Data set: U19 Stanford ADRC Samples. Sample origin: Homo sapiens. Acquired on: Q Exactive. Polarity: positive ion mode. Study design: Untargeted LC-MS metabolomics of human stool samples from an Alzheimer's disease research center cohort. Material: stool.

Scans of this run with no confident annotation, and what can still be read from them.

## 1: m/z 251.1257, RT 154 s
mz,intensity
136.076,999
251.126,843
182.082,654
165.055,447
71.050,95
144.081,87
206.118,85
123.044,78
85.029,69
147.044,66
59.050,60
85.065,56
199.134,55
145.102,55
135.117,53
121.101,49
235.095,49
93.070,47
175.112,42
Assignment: Tentative composition C12H20NaO4+. A better scan would help confirm this. Some main peaks are unassigned, so the spectrum may be mixed.

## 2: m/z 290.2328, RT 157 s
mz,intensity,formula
209.154,999,C13H21O2+
255.123,425,
99.044,422,C5H7O2+
219.113,419,
127.076,359,C7H11O2+
237.112,358,
125.096,352,C8H13O+
133.102,302,C10H13+
127.112,285,C8H15O+
153.091,256,C9H13O2+
191.144,246,C13H19O+
123.081,245,C8H11O+
169.086,243,
111.081,235,C7H11O+
227.164,230,C13H23O3+
109.101,209,C8H13+
71.049,190,C4H7O+
121.102,183,C9H13+
209.118,172,
151.112,171,C10H15O+
95.086,170,C7H11+
125.060,167,C7H9O2+
195.102,164,
109.065,163,C7H9O+
93.070,162,C7H9+
143.107,161,C8H15O2+
85.065,158,C5H9O+
191.107,155,
210.158,150,
107.086,146,C8H11+
81.070,143,C6H9+
230.175,142,C12H24NO3+
84.081,139,
290.233,135,precursor
149.096,130,C10H13O+
173.133,129,C13H17+
Assignment: Tentative composition C15H32NO4+.

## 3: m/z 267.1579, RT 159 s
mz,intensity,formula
267.157,999,precursor
231.123,197,
213.113,193,
249.148,174,
231.138,167,
167.107,124,C10H15O2+
99.044,123,C5H7O2+
175.097,114,C8H15O4+
189.128,109,C13H17O+
145.101,107,C11H13+
109.065,106,C7H9O+
121.101,99,C9H13+
149.096,97,C10H13O+
249.111,93,
123.081,93,C8H11O+
111.081,92,C7H11O+
83.086,90,C6H11+
191.107,88,
173.096,86,
93.070,78,C7H9+
139.076,78,C8H11O2+
131.086,77,C10H11+
185.133,74,
221.154,73,
81.070,71,C6H9+
250.107,71,
171.117,67,C13H15+
95.049,67,C6H7O+
157.086,66,C8H13O3+
161.133,65,C12H17+
185.118,63,C10H17O3+
181.086,62,
107.086,62,C8H11+
71.049,62,C4H7O+
85.065,59,C5H9O+
95.086,58,C7H11+
Assignment: Tentative composition C13H24NaO4+. A better scan would help confirm this.

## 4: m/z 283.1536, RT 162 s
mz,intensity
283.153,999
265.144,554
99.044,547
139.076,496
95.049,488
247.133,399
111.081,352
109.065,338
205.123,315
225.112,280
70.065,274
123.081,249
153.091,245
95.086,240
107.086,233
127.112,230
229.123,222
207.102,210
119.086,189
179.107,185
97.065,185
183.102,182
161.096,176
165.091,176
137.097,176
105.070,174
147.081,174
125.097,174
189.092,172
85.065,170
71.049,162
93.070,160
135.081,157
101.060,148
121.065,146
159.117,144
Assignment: Mass differences fit H2O to 265.144, 2 H2O to 247.133, 3 H2O to 229.123, C6H10O4 to 137.097. Low-mass fragments fit 165.091 C10H13O2+, 161.096 C11H13O+, 159.117 C12H15+, 153.091 C9H13O2+, 139.076 C8H11O2+, 137.097 C9H13O+, 135.081 C9H11O+, 127.112 C8H15O+, 125.097 C8H13O+, 123.081 C8H11O+, 121.065 C8H9O+, 119.086 C9H11+, 111.081 C7H11O+, 109.065 C7H9O+, 107.086 C8H11+, 105.070 C8H9+, 101.060 C5H9O2+, 99.044 C5H7O2+, 97.065 C6H9O+, 95.086 C7H11+, 95.049 C6H7O+, 93.070 C7H9+, 85.065 C5H9O+, 71.049 C4H7O+, 70.065 C4H8N+.

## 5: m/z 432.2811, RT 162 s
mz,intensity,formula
89.060,999,C4H9O2+ (*CCOCCO)
133.086,551,C6H13O3+ (*CCOCCOCCO)
177.113,118,C8H17O4+ (*CCOCCOCCOCCO)
415.254,83,C18H39O10+
87.044,57,C4H7O2+
Assignment: [M+NH4]+ of C18H38O10, probably Nonaethylene glycol, OCCOCCOCCOCCOCCOCCOCCOCCOCCO. Likely class: Organooxygen compounds.
Structure candidates for C18H38O10 [M+NH4]+, most likely first: Nonaethylene glycol, OCCOCCOCCOCCOCCOCCOCCOCCOCCO: 0.87 | other: 0.13

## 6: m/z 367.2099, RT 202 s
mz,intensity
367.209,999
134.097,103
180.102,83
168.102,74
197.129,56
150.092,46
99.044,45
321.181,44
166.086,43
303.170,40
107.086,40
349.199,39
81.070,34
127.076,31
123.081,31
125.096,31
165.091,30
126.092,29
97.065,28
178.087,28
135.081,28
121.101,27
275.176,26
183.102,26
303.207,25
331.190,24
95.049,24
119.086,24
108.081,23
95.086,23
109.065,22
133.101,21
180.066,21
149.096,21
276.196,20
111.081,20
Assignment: Tentative composition C18H32NaO6+. A better scan would help confirm this.

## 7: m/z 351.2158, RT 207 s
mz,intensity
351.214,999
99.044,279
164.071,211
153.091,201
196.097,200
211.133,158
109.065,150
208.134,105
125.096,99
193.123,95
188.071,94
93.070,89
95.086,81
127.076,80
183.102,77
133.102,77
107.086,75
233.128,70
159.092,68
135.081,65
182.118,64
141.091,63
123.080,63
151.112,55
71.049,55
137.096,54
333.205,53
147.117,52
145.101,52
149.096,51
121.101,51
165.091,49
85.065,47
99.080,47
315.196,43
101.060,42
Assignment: Mass differences fit H2O to 333.205, 2 H2O to 315.196. Low-mass fragments fit 159.092 C10H11N2+, 151.112 C10H15O+, 149.096 C10H13O+, 147.117 C11H15+, 145.101 C11H13+, 141.091 C8H13O2+, 137.096 C9H13O+, 135.081 C9H11O+, 133.102 C10H13+, 127.076 C7H11O2+, 125.096 C8H13O+, 123.080 C8H11O+, 121.101 C9H13+, 109.065 C7H9O+, 107.086 C8H11+, 101.060 C5H9O2+, 99.080 C6H11O+, 99.044 C5H7O2+, 95.086 C7H11+, 93.070 C7H9+, 85.065 C5H9O+, 71.049 C4H7O+.

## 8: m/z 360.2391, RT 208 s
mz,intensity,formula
220.097,999,
125.096,847,C8H13O+
59.050,811,C3H7O+
107.086,609,C8H11+
143.107,590,C8H15O2+
307.191,557,C18H27O4+
163.075,546,C10H11O2+
157.086,452,C8H13O3+
123.081,436,C8H11O+
153.091,424,C9H13O2+
99.044,419,C5H7O2+
111.081,405,C7H11O+
95.086,405,C7H11+
93.070,400,C7H9+
71.050,385,C4H7O+
289.180,385,C18H25O3+
325.202,382,C18H29O5+
81.070,366,C6H9+
139.076,363,C8H11O2+
141.091,336,C8H13O2+
95.049,330,C6H7O+
291.195,312,
109.065,300,C7H9O+
109.101,299,C8H13+
236.093,298,
85.065,294,C5H9O+
155.107,285,C9H15O2+
119.086,277,C9H11+
97.065,248,C6H9O+
105.034,245,C7H5O+
105.070,234,C8H9+
127.112,233,C8H15O+
343.166,230,
135.081,226,C9H11O+
83.049,224,C5H7O+
83.086,224,C6H11+
Assignment: Likely formula C18H30O6 ([M+NH4]+, ion C18H34NO6+).

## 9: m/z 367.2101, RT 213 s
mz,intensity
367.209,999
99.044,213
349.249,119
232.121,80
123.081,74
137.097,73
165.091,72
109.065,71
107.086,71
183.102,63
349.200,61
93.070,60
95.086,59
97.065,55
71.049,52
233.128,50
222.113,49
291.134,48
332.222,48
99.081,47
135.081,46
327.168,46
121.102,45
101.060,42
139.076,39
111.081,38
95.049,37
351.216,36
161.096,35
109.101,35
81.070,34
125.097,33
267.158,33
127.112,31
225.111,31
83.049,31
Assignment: Mass differences fit H2O to 349.200. Low-mass fragments fit 139.076 C8H11O2+, 137.097 C9H13O+, 135.081 C9H11O+, 127.112 C8H15O+, 125.097 C8H13O+, 123.081 C8H11O+, 121.102 C9H13+, 111.081 C7H11O+, 109.101 C8H13+, 109.065 C7H9O+, 107.086 C8H11+, 101.060 C5H9O2+, 99.081 C6H11O+, 99.044 C5H7O2+, 97.065 C6H9O+, 95.086 C7H11+, 95.049 C6H7O+, 93.070 C7H9+, 83.049 C5H7O+, 81.070 C6H9+, 71.049 C4H7O+.

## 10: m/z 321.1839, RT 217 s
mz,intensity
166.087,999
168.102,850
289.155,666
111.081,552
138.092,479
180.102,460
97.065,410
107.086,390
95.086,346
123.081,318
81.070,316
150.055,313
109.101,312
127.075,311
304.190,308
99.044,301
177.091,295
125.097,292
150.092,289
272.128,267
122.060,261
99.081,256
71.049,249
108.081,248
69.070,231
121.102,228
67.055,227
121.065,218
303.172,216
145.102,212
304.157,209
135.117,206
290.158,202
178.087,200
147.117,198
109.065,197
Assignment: Mass differences fit NH3 to 304.157. Low-mass fragments fit 147.117 C11H15+, 145.102 C11H13+, 135.117 C10H15+, 127.075 C7H11O2+, 125.097 C8H13O+, 123.081 C8H11O+, 121.102 C9H13+, 121.065 C8H9O+, 111.081 C7H11O+, 109.101 C8H13+, 109.065 C7H9O+, 108.081 C7H10N+, 107.086 C8H11+, 99.081 C6H11O+, 99.044 C5H7O2+, 97.065 C6H9O+, 95.086 C7H11+, 81.070 C6H9+, 71.049 C4H7O+, 69.070 C5H9+, 67.055 C5H7+.

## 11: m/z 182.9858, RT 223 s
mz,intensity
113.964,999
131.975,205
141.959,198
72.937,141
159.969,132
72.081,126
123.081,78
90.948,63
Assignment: Reads as inorganic or metal-containing ion.

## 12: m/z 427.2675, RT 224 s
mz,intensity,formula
427.267,999,precursor
59.050,289,C3H7O+
180.102,243,
99.044,120,C5H7O2+
107.086,110,C8H11+
302.139,97,
95.086,95,C7H11+
83.049,88,C5H7O+
93.070,87,C7H9+
109.065,80,C7H9O+
123.081,76,C8H11O+
125.096,70,C8H13O+
303.171,69,
303.134,67,
127.076,63,C7H11O2+
147.117,63,C11H15+
95.049,61,C6H7O+
109.101,58,C8H13+
81.070,56,C6H9+
211.133,55,C12H19O3+
121.102,54,C9H13+
71.050,53,C4H7O+
183.139,52,C11H19O2+
85.065,50,C5H9O+
55.055,47,C4H7+
209.118,45,C12H17O3+
89.060,45,C4H9O2+
111.081,42,C7H11O+
151.076,42,C9H11O2+
304.119,41,
91.892,39,
157.102,39,C12H13+
175.112,39,C12H15O+
161.097,38,C11H13O+
99.081,38,C6H11O+
105.070,38,C8H9+
Assignment: Likely the lipid MG 18:1;O3 (C21H40O7, [M+Na]+). This ion alone may not settle the call.

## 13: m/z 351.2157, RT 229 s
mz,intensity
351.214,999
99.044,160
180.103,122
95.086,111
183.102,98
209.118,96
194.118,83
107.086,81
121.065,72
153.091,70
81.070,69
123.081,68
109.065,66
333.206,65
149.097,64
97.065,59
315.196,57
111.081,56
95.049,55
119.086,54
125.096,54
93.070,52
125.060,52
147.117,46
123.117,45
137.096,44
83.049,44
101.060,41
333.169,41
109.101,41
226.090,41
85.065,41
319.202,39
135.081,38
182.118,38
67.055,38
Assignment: Mass differences fit H2O to 333.206, 2 H2O to 315.196. Low-mass fragments fit 149.097 C10H13O+, 147.117 C11H15+, 137.096 C9H13O+, 135.081 C9H11O+, 125.096 C8H13O+, 125.060 C7H9O2+, 123.117 C9H15+, 123.081 C8H11O+, 121.065 C8H9O+, 119.086 C9H11+, 111.081 C7H11O+, 109.101 C8H13+, 109.065 C7H9O+, 107.086 C8H11+, 101.060 C5H9O2+, 99.044 C5H7O2+, 97.065 C6H9O+, 95.086 C7H11+, 95.049 C6H7O+, 93.070 C7H9+, 85.065 C5H9O+, 83.049 C5H7O+, 81.070 C6H9+, 67.055 C5H7+.

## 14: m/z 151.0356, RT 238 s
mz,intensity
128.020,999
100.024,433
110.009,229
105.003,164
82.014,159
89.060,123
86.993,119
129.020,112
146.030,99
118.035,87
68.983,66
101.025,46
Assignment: Reads as magnesium adduct ion (MgC5H7N2O2+).

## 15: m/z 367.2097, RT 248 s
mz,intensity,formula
367.209,999,precursor
132.012,671,
308.168,331,
116.071,226,
322.184,213,
95.086,189,C7H11+
107.086,186,C8H11+
79.055,153,C6H7+
119.086,151,C9H11+
105.070,145,C8H9+
109.101,136,C8H13+
90.977,136,
67.055,131,C5H7+
99.044,128,C5H7O2+
121.102,121,C9H13+
349.200,112,C18H30NaO5+
93.070,104,C7H9+
81.070,98,C6H9+
262.163,97,
233.114,95,
125.096,95,C8H13O+
135.117,93,C10H15+
91.055,88,C7H7+
117.070,86,C9H9+
145.101,84,C11H13+
159.117,80,C12H15+
192.033,80,
161.133,80,C12H17+
134.027,78,
284.716,78,
305.744,77,
289.960,77,
83.086,76,C6H11+
136.028,75,
309.171,74,
176.813,73,
Assignment: Tentative composition C18H32NaO6+. This spectrum alone may not be enough to confirm it.

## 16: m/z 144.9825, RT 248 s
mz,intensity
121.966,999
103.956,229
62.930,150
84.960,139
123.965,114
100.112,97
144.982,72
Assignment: Reads as inorganic or metal-containing ion.
